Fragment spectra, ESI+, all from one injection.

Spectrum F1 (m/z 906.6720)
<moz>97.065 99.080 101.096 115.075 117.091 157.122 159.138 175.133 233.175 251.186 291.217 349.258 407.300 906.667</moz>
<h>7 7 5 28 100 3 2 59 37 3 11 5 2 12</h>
<ann>"C6H9O+" "C6H11O+" "C6H13O+" "C6H11O2+" "C6H13O2+" "" "" "C9H19O3+" "C12H25O4+" "" "C15H31O5+" "C18H37O6+" "" "precursor"</ann>
Result: [M+NH4]+ of C45H92O16; a weak lead is CC(O)COC(C)COC(C)COC(C)COC(C)COC(C)COC(C)COC(C)COC(C)COC(C)COC(C)COC(C)COC(C)COC(C)COC(C)CO or something close to it. Likely class: Organooxygen compounds. Estimated probability 0.52. Elutes at 617 s.
Ranked candidates for C45H92O16 [M+NH4]+: CC(O)COC(C)COC(C)COC(C)COC(C)COC(C)COC(C)COC(C)COC(C)COC(C)COC(C)COC(C)COC(C)COC(C)COC(C)CO: 45% | something else: 55%

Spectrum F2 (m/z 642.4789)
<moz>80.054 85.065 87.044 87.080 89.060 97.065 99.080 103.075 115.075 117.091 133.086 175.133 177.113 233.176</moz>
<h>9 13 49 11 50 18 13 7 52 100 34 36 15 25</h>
<ann>"" "C5H9O+" "C4H7O2+" "C5H11O+" "C4H9O2+" "C6H9O+" "C6H11O+" "C5H11O2+" "C6H11O2+" "C6H13O2+" "" "C9H19O3+" "C8H17O4+" ""</ann>
Result: Likely formula C32H64O11 ([M+NH4]+, ion C32H68NO11+). Estimated probability 0.87. Elutes at 617 s.

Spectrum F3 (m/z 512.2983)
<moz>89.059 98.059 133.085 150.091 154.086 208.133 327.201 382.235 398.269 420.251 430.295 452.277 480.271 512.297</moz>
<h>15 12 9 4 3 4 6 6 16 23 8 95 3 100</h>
<ann>"C4H9O2+" "C5H8NO+" "" "C9H12NO+" "" "" "" "C17H37NO6P+" "" "C20H39NO6P+ (C3H8O3 lost)" "" "C21H43NO7P+ (C2H4O2 lost)" "" "precursor"</ann>
Result: A weak lead: LPC 15:1;O2 or its isomer PC O-15:1;O2, C23H46NO9P, [M+H]+. The call may need more than this one scan. Estimated probability 0.58. Elutes at 613 s.

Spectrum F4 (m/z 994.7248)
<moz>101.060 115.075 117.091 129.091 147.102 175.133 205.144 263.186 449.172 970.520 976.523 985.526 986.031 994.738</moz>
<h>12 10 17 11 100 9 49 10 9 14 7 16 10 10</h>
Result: By mass alone: 147.102 C7H15O3+, 129.091 C7H13O2+, 117.091 C6H13O2+, 115.075 C6H11O2+, 101.060 C5H9O2+. Elutes at 619 s.

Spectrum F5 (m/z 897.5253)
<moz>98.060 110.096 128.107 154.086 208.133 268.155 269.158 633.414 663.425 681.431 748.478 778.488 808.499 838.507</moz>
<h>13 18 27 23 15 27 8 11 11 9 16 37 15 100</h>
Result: By mass alone: 154.086 C8H12NO2+, 128.107 C7H14NO+, 110.096 C7H12N+, 98.060 C5H8NO+. Elutes at 610 s.

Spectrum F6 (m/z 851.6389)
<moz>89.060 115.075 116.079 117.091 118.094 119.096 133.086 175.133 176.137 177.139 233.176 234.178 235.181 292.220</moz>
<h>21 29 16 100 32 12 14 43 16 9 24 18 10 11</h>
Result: By mass alone: 117.091 C6H13O2+, 115.075 C6H11O2+, 89.060 C4H9O2+. Commonly read as 89.060 (polyethylene glycol unit), though other structures fit. Elutes at 609 s.

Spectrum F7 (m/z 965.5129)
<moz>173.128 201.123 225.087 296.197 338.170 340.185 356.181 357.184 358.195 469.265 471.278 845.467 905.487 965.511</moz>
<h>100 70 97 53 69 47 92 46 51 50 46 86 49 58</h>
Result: By mass alone: 173.128 C8H17N2O2+. Elutes at 619 s.

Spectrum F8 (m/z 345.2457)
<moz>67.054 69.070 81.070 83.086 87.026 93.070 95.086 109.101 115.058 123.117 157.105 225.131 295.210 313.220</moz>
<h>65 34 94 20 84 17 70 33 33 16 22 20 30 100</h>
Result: By mass alone: 123.117 C9H15+, 109.101 C8H13+, 95.086 C7H11+, 93.070 C7H9+, 83.086 C6H11+, 81.070 C6H9+, 69.070 C5H9+, 67.054 C5H7+. Elutes at 609 s.

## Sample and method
Sample origin: Burkholderia
MS platform: Orbitrap ID-X
Extract: XAD resin
Medium: M9
Method: Orbitrap ID-X LC-MS/MS
Study: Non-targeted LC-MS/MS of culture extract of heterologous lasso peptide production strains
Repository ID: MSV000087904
